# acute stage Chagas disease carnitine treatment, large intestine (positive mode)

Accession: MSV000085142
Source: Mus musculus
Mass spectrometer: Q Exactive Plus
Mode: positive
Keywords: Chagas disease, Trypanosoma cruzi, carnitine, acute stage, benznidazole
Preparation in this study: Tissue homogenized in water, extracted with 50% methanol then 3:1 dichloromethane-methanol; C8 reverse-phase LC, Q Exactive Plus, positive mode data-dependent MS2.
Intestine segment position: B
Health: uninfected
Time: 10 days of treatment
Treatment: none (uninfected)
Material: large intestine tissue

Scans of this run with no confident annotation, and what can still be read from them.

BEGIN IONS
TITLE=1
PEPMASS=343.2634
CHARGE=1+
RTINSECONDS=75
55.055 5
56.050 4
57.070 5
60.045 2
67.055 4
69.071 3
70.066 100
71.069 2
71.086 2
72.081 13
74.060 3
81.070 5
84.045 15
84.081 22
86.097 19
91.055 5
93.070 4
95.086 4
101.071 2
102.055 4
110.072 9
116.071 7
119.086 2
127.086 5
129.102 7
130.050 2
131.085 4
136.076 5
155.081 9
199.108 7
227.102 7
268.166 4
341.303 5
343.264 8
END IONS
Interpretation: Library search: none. No formula scored well. By mass alone: 116.071 C5H10NO2+, 110.072 C5H8N3+, 91.055 C7H7+, 86.097 C5H12N+, 84.081 C5H10N+, 84.045 C4H6NO+, 81.070 C6H9+, 72.081 C4H10N+, 70.066 C4H8N+. Often a marker: 86.097 (leucine or isoleucine immonium), 84.081 (lysine or pipecolate immonium), 70.066 (proline immonium); isomers are possible.

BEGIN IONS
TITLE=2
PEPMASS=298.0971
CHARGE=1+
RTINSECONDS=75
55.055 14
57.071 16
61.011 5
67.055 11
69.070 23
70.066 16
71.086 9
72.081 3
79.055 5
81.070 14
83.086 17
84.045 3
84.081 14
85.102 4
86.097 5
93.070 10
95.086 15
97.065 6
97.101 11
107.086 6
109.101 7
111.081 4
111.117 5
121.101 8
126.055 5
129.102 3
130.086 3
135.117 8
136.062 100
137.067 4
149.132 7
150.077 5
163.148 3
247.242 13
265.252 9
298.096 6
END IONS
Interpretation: Likely 5'-methylthioadenosine, CSCC1OC(n2cnc3c(N)ncnc32)C(O)C1O (C11H15N5O3S, [M+H]+). Confidence 0.80.
Chance of each structure for C11H15N5O3S [M+H]+: 5'-methylthioadenosine, CSCC1OC(n2cnc3c(N)ncnc32)C(O)C1O (80%) | not listed (20%)
Peaks: 55.055 = C4H7+ | 57.071 = C4H9+ | 61.011 = C2H5S+ | 67.055 = C5H7+ | 69.070 = C5H9+ | 70.066 = C4H8N+ | 71.086 = C5H11+ | 79.055 = C6H7+ | 81.070 = C6H9+ | 83.086 = C6H11+ | 84.081 = C5H10N+ | 86.097 = C5H12N+ | 93.070 = C7H9+ | 95.086 = C7H11+ | 97.065 = C6H9O+ | 97.101 = C7H13+ | 107.086 = C8H11+ (loss of C3H5N5O3S) | 109.101 = C8H13+ (loss of C3H3N5O3S) | 111.117 = C8H15+ (loss of C3HN5O3S) | 126.055 = C6H8NO2+ (loss of C5H8N4OS) | 136.062 = C5H6N5+ protonated adenine | 150.077 = C6H8N5+ (loss of C5H8O3S) | 298.096 = C11H16N5O3S+ (precursor)

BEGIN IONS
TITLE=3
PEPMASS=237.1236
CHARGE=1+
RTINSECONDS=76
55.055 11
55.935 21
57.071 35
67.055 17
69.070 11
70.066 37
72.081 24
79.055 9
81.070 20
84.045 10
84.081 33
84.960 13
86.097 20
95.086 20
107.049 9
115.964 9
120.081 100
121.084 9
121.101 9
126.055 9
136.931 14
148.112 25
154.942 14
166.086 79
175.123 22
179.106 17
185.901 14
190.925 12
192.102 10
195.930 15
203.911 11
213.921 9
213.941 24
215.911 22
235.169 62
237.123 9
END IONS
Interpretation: Best ion formula, uncertain: C12H17N2O3+. Confidence 0.56.
Chance of each structure for C12H16N2O3 [M+H]+: beta-Ala-Phe, NCCC(=O)NC(Cc1ccccc1)C(=O)O (16%) | Ala-phe, CC(N)C(=O)NC(Cc1ccccc1)C(=O)O (5%) | not listed (79%)
Peaks: 55.055 = C4H7+ (loss of C8H10N2O3) | 57.071 = C4H9+ (loss of C8H8N2O3) | 67.055 = C5H7+ (loss of C7H10N2O3) | 69.070 = C5H9+ (loss of C7H8N2O3) | 70.066 = C4H8N+ (loss of C8H9NO3) | 72.081 = C4H10N+ (loss of C8H7NO3) | 79.055 = C6H7+ (loss of C6H10N2O3) | 81.070 = C6H9+ (loss of C6H8N2O3) | 84.045 = C4H6NO+ (loss of C8H11NO2) | 84.081 = C5H10N+ (loss of C7H7NO3) | 86.097 = C5H12N+ (loss of C7H5NO3) | 95.086 = C7H11+ (loss of C5H6N2O3) | 107.049 = C7H7O+ (loss of C5H10N2O2) | 120.081 = C8H10N+ (loss of C4H7NO3) | 121.101 = C9H13+ (loss of C3H4N2O3) | 126.055 = C6H8NO2+ (loss of C6H9NO) | 148.112 = C10H14N+ (loss of C2H3NO3) | 166.086 = C9H12NO2+ (loss of C3H5NO) | 175.123 = C11H15N2+ (loss of CH2O3) | 192.102 = C11H14NO2+ (loss of CH3NO) | 237.123 = C12H17N2O3+ (precursor)

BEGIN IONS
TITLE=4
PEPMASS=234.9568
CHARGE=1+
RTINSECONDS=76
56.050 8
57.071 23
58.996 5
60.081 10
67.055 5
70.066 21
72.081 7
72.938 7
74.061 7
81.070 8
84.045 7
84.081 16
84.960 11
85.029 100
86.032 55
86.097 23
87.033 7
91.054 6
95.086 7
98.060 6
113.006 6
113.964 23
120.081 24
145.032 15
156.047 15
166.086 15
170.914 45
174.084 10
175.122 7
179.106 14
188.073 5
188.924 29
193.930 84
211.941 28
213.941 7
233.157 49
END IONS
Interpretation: Likely inorganic or metal-containing ion. This scan alone may not settle the call. Confidence 0.78.

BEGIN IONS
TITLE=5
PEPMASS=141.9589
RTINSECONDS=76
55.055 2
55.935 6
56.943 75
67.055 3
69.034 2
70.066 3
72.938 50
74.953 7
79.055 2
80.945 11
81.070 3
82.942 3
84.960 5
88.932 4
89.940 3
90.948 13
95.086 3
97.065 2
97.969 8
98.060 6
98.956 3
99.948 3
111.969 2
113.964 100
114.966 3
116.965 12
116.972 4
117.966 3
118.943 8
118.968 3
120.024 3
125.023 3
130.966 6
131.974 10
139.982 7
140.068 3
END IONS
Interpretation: Likely iron adduct ion: FeC3H4NO2+. Confidence 0.97.

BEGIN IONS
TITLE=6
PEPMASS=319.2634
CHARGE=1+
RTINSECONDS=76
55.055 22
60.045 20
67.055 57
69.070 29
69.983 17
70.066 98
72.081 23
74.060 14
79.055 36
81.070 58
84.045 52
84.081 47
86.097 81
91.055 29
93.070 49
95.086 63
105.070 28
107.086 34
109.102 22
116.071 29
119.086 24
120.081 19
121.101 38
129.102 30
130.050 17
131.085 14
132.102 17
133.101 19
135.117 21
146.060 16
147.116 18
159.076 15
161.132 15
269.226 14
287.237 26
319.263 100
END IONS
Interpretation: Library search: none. No formula scored well. Neutral losses: CH4O to 287.237. By mass alone: 161.132 C12H17+, 147.116 C11H15+, 135.117 C10H15+, 133.101 C10H13+, 121.101 C9H13+, 119.086 C9H11+, 116.071 C5H10NO2+, 109.102 C8H13+, 107.086 C8H11+, 105.070 C8H9+, 95.086 C7H11+, 93.070 C7H9+, 91.055 C7H7+, 86.097 C5H12N+, 84.081 C5H10N+, 84.045 C4H6NO+, 81.070 C6H9+, 79.055 C6H7+, 74.060 C3H8NO+, 72.081 C4H10N+, 70.066 C4H8N+, 69.070 C5H9+, 67.055 C5H7+, 60.045 C2H6NO+, 55.055 C4H7+. Often a marker: 91.055 (benzyl or tropylium), 86.097 (leucine or isoleucine immonium), 84.081 (lysine or pipecolate immonium); isomers are possible.

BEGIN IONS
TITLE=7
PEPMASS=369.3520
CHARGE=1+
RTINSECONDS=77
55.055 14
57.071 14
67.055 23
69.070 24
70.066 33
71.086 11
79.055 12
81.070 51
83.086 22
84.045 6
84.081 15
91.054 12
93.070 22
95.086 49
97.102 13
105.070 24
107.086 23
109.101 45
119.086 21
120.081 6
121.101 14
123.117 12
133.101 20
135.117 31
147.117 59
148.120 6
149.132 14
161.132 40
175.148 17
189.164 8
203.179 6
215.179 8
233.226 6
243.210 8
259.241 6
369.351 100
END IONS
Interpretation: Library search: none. No formula scored well. By mass alone: 161.132 C12H17+, 149.132 C11H17+, 147.117 C11H15+, 135.117 C10H15+, 133.101 C10H13+, 123.117 C9H15+, 121.101 C9H13+, 120.081 C8H10N+, 119.086 C9H11+, 109.101 C8H13+, 107.086 C8H11+, 105.070 C8H9+, 97.102 C7H13+, 95.086 C7H11+, 93.070 C7H9+, 91.054 C7H7+, 84.081 C5H10N+, 84.045 C4H6NO+, 83.086 C6H11+, 81.070 C6H9+, 79.055 C6H7+, 71.086 C5H11+, 70.066 C4H8N+, 69.070 C5H9+, 67.055 C5H7+, 57.071 C4H9+, 55.055 C4H7+. Often a marker: 91.054 (benzyl or tropylium), 84.081 (lysine or pipecolate immonium), 70.066 (proline immonium); isomers are possible.

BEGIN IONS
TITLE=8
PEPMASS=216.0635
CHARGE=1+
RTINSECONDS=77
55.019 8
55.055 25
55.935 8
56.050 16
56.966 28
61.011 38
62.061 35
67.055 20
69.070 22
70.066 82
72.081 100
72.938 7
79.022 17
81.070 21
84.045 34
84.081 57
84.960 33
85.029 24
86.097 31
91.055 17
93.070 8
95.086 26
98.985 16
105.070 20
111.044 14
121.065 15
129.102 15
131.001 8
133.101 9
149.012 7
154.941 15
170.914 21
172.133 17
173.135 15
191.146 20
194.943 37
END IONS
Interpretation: Best ion formula, uncertain: C5H15NO6P+. The call may need more than this one scan. Confidence 0.59.
Chance of each structure for C5H14NO6P [M+H]+: glycerol-3-phosphoethanolamine, NCCOP(=O)(O)OCC(O)CO (49%) | not listed (51%)
Peaks: 55.019 = C3H3O+ (loss of C2H12NO5P) | 55.055 = C4H7+ (loss of CH8NO6P) | 56.050 = C3H6N+ (loss of C2H9O6P) | 62.061 = C2H8NO+ (loss of C3H7O5P) | 67.055 = C5H7+ (loss of H8NO6P) | 69.070 = C5H9+ (loss of H6NO6P) | 70.066 = C4H8N+ (loss of CH7O6P) | 72.081 = C4H10N+ (loss of CH5O6P) | 84.045 = C4H6NO+ (loss of CH9O5P) | 84.081 = C5H10N+ (loss of H5O6P) | 85.029 = C4H5O2+ (loss of CH10NO4P) | 86.097 = C5H12N+ (loss of H3O6P) | 98.985 = H4O4P+ (loss of C5H11NO2)

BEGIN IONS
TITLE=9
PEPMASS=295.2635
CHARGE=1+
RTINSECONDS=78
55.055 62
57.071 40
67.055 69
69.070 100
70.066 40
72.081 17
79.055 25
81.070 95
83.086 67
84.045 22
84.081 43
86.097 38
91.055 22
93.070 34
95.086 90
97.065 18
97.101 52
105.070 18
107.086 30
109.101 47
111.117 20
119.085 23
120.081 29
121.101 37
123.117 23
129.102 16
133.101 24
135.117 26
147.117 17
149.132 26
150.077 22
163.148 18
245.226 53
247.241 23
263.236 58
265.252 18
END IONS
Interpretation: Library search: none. No formula scored well. By mass alone: 163.148 C12H19+, 149.132 C11H17+, 135.117 C10H15+, 123.117 C9H15+, 121.101 C9H13+, 111.117 C8H15+, 109.101 C8H13+, 107.086 C8H11+, 97.101 C7H13+, 97.065 C6H9O+, 95.086 C7H11+, 93.070 C7H9+, 91.055 C7H7+, 86.097 C5H12N+, 84.081 C5H10N+, 84.045 C4H6NO+, 83.086 C6H11+, 81.070 C6H9+, 79.055 C6H7+, 72.081 C4H10N+, 70.066 C4H8N+, 69.070 C5H9+, 67.055 C5H7+, 57.071 C4H9+, 55.055 C4H7+. Often a marker: 91.055 (benzyl or tropylium), 86.097 (leucine or isoleucine immonium), 84.081 (lysine or pipecolate immonium); isomers are possible.

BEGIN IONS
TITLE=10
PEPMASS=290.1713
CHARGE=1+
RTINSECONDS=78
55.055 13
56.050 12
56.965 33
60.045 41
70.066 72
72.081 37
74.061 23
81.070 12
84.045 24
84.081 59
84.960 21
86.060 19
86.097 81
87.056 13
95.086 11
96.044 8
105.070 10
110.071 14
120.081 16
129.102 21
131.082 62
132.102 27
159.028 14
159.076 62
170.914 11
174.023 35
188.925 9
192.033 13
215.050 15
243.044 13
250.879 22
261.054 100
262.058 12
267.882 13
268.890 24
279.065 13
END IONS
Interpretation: C12H24N3O5+; most likely C12H23N3O5 as [M+H]+. No structure assigned. Confidence 0.90.
Peaks: 55.055 = C4H7+ | 56.050 = C3H6N+ | 60.045 = C2H6NO+ | 70.066 = C4H8N+ | 72.081 = C4H10N+ | 74.061 = C3H8NO+ | 81.070 = C6H9+ | 84.045 = C4H6NO+ | 84.081 = C5H10N+ | 86.060 = C4H8NO+ | 86.097 = C5H12N+ | 87.056 = C3H7N2O+ | 95.086 = C7H11+ (loss of C5H13N3O5) | 96.044 = C5H6NO+ (loss of C7H18N2O4) | 105.070 = C8H9+ (loss of C4H15N3O5) | 110.071 = C5H8N3+ (loss of C7H16O5) | 120.081 = C8H10N+ (loss of C4H14N2O5) | 129.102 = C6H13N2O+ (loss of C6H11NO4) | 131.082 = C5H11N2O2+ (loss of C7H13NO3) | 132.102 = C6H14NO2+ (loss of C6H10N2O3) | 159.028 = C4H5N3O4+• | 159.076 = C6H11N2O3+ (loss of C6H13NO2)

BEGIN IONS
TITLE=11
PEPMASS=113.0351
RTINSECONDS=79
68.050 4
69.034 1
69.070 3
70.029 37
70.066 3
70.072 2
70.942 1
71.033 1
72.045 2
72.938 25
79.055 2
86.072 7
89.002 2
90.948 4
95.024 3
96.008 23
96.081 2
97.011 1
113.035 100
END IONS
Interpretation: Likely Uracil, O=c1cc[nH]c(=O)[nH]1 (C4H4N2O2, [M+H]+). Confidence 0.76.
Chance of each structure for C4H4N2O2 [M+H]+: Uracil, O=c1cc[nH]c(=O)[nH]1 (76%) | not listed (24%)
Peaks: 70.029 = C3H4NO+ (loss of HNCO) | 95.024 = C4H3N2O+ (loss of H2O) | 96.008 = C4H2NO2+ (loss of NH3) | 113.035 = C4H5N2O2+ (precursor)

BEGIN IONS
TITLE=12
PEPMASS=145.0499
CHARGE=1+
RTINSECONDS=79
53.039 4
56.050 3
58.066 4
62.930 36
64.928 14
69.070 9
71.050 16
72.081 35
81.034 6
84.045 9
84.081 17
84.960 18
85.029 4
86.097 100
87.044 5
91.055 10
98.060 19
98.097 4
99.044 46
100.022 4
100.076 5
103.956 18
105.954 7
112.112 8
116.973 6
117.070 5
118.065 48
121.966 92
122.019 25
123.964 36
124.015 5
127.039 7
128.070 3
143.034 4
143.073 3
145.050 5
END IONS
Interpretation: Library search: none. No formula scored well. Neutral losses: CH2O2 to 99.044, C2H2O3 to 71.050. By mass alone: 127.039 C6H7O3+, 99.044 C5H7O2+, 91.055 C7H7+, 84.045 C4H6NO+, 81.034 C5H5O+, 71.050 C4H7O+, 69.070 C5H9+.

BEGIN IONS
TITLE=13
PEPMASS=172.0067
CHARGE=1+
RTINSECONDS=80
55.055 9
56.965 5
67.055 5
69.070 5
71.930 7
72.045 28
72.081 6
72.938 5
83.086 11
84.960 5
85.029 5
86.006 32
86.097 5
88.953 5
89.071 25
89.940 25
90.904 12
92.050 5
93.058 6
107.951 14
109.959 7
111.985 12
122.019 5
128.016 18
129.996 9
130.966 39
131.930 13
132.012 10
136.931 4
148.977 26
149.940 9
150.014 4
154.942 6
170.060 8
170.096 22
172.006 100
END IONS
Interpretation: Best ion formula, uncertain: C6H6NO3S+. The call may need more than this one scan.

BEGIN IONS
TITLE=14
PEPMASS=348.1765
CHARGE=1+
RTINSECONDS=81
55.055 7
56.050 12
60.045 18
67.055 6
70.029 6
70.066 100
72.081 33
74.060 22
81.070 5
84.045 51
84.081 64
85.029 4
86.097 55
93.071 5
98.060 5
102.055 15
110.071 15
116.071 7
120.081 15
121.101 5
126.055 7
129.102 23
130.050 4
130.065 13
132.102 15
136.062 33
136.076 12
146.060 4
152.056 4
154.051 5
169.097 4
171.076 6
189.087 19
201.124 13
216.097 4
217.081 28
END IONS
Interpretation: C14H26N3O7+; most likely C14H25N3O7 as [M+H]+. No structure assigned. Confidence 0.86.
Chance of each structure for C14H25N3O7 [M+H]+: Thr-Asp-Leu, CC(C)CC(NC(=O)C(CC(=O)O)NC(=O)C(N)C(C)O)C(=O)O (8%) | Thr-Asp-Ile, CCC(C)C(NC(=O)C(CC(=O)O)NC(=O)C(N)C(C)O)C(=O)O (5%) | Ser-Glu-Leu, CC(C)CC(NC(=O)C(CCC(=O)O)NC(=O)C(N)CO)C(=O)O (5%) | not listed (82%)
Peaks: 55.055 = C4H7+ | 56.050 = C3H6N+ | 60.045 = C2H6NO+ | 67.055 = C5H7+ | 70.029 = C3H4NO+ | 70.066 = C4H8N+ | 72.081 = C4H10N+ | 74.060 = C3H8NO+ | 81.070 = C6H9+ | 84.045 = C4H6NO+ | 84.081 = C5H10N+ | 85.029 = C4H5O2+ | 86.097 = C5H12N+ | 93.071 = C7H9+ | 98.060 = C5H8NO+ | 102.055 = C4H8NO2+ | 110.071 = C5H8N3+ | 116.071 = C5H10NO2+ | 120.081 = C8H10N+ | 121.101 = C9H13+ | 126.055 = C6H8NO2+ | 129.102 = C6H13N2O+ | 130.050 = C5H8NO3+ | 130.065 = C9H8N+ | 132.102 = C6H14NO2+ | 136.062 = C4H10NO4+ | 136.076 = C8H10NO+ | 146.060 = C9H8NO+ | 152.056 = C4H10NO5+ (loss of C10H16N2O2) | 154.051 = C7H8NO3+ (loss of C7H18N2O4) | 169.097 = C8H13N2O2+ (loss of C6H13NO5) | 171.076 = C7H11N2O3+ (loss of C7H15NO4) | 189.087 = C7H13N2O4+ (loss of C7H13NO3) | 201.124 = C9H17N2O3+ (loss of C5H9NO4) | 216.097 = C8H14N3O4+ (loss of C6H12O3)

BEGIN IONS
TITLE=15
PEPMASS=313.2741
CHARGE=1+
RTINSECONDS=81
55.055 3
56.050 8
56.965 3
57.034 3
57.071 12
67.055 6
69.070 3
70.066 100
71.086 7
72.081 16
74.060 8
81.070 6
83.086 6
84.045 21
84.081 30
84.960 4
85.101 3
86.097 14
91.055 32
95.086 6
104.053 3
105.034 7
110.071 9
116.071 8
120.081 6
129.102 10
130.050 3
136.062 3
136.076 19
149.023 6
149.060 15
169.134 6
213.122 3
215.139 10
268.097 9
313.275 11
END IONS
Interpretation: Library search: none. No formula scored well. By mass alone: 110.071 C5H8N3+, 95.086 C7H11+, 91.055 C7H7+, 86.097 C5H12N+, 84.081 C5H10N+, 84.045 C4H6NO+, 83.086 C6H11+, 81.070 C6H9+, 74.060 C3H8NO+, 72.081 C4H10N+, 71.086 C5H11+, 70.066 C4H8N+, 67.055 C5H7+, 57.071 C4H9+, 56.050 C3H6N+. Often a marker: 91.055 (benzyl or tropylium), 84.081 (lysine or pipecolate immonium), 84.045 (glutamate or glutamine fragment); isomers are possible.

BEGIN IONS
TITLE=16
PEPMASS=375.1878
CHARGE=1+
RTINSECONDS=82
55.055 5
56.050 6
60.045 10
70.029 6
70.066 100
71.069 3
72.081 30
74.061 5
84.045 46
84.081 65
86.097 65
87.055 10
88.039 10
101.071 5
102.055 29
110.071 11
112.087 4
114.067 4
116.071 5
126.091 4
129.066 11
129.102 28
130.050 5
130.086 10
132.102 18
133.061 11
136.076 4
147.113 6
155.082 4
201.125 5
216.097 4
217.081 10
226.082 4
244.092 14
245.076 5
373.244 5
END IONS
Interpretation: C15H27N4O7+; most likely C15H26N4O7 as [M+H]+. No structure assigned. Confidence 0.80.
Chance of each structure for C15H26N4O7 [M+H]+: Gln-Asp-Ile, CCC(C)C(NC(=O)C(CC(=O)O)NC(=O)C(N)CCC(N)=O)C(=O)O (7%) | Asn-Glu-Ile, CCC(C)C(NC(=O)C(CCC(=O)O)NC(=O)C(N)CC(N)=O)C(=O)O (3%) | not listed (90%)
Peaks: 55.055 = C4H7+ | 56.050 = C3H6N+ | 60.045 = C2H6NO+ | 70.029 = C3H4NO+ | 70.066 = C4H8N+ | 72.081 = C4H10N+ | 74.061 = C3H8NO+ | 84.045 = C4H6NO+ | 84.081 = C5H10N+ | 86.097 = C5H12N+ | 87.055 = C3H7N2O+ | 88.039 = C3H6NO2+ | 101.071 = C4H9N2O+ | 102.055 = C4H8NO2+ | 110.071 = C5H8N3+ | 116.071 = C5H10NO2+ | 129.066 = C5H9N2O2+ | 129.102 = C6H13N2O+ | 130.050 = C5H8NO3+ | 130.086 = C6H12NO2+ | 132.102 = C6H14NO2+ | 133.061 = C4H9N2O3+ | 136.076 = C8H10NO+ | 147.113 = C6H15N2O2+ | 155.082 = C7H11N2O2+ | 201.125 = C9H17N2O3+ (loss of C6H10N2O4) | 217.081 = C8H13N2O5+ (loss of C7H14N2O2) | 226.082 = C9H12N3O4+ (loss of C6H15NO3) | 244.092 = C9H14N3O5+ (loss of C6H13NO2)
